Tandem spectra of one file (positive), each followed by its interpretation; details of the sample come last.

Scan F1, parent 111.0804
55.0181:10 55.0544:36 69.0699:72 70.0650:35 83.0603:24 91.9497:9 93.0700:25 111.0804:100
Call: Losses from the precursor: H2O to 93.0700, C2H2O to 69.0699. By mass alone: 93.0700 C7H9+, 83.0603 C4H7N2+, 70.0650 C4H8N+, 69.0699 C5H9+, 55.0544 C4H7+, 55.0181 C3H3O+. No formula scored well. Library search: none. The spectrum may be mixed. RT = 20.4 min Collision energy 40.

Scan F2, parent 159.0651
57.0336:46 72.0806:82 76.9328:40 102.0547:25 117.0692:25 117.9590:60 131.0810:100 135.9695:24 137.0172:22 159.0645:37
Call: Ion formula probably C7H11O4+. May be an in-source fragment. Some main peaks are unassigned, so the spectrum may be mixed. The spectrum may be mixed. RT = 20.4 min Collision energy 40.

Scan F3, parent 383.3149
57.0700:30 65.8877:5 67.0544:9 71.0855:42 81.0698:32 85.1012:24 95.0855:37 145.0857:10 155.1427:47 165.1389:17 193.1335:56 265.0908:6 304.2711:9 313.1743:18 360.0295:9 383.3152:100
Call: Ion formula probably C23H43O4+. May be an in-source fragment. Estimated probability 0.50. RT = 20.4 min Collision energy 40.
Peak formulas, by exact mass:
- m/z 383.3152 precursor
- m/z 155.1427 C10H19O+
- m/z 145.0857 C7H13O3+
- m/z 95.0855 C7H11+
- m/z 85.1012 C6H13+
- m/z 81.0698 C6H9+
- m/z 71.0855 C5H11+
- m/z 67.0544 C5H7+
- m/z 57.0700 C4H9+

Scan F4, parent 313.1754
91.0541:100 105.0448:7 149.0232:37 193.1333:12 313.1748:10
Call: Tentative formulas, best first: C15H25N2O5+, score 0.95. The first would be C15H24N2O5 as [M+H]+. Under C15H25N2O5+: main product ions: 193.1333 C11H17N2O+, 149.0232 C8H5O3+, 105.0448 C6H5N2+, 91.0541 C7H7+. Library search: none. The spectrum may be mixed. RT = 20.4 min Collision energy 40.

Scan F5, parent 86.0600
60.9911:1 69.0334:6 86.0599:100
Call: The ion is C4H8NO+. This scan alone may not settle the call. Estimated probability 0.98. RT = 20.4 min Collision energy 40.
Peak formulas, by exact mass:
- m/z 86.0599 precursor
- m/z 69.0334 C4H5O+ (NH3 lost)

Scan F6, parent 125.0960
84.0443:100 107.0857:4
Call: Ion formula probably C8H13O+. The spectrum may be mixed. RT = 20.4 min Collision energy 40.

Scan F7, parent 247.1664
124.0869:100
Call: Ion formula probably C12H19N6+. Estimated probability 0.74. RT = 20.4 min Collision energy 40.
Peak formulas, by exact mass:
- m/z 124.0869 C6H10N3+

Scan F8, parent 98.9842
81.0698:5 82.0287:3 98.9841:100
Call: Ion formula probably C2H4KO2+. May be an in-source fragment. The spectrum may be mixed. RT = 20.4 min Collision energy 40.

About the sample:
MS platform: Thermo Q Exactive HF-X Orbitrap
Run details: run type: pooled QC; method: data-dependent MS/MS, positive mode; material: Brain; chromatography: HILIC; SeQuant ZIC- pHILIC (150 x 2.1mm,5um)
Dataset: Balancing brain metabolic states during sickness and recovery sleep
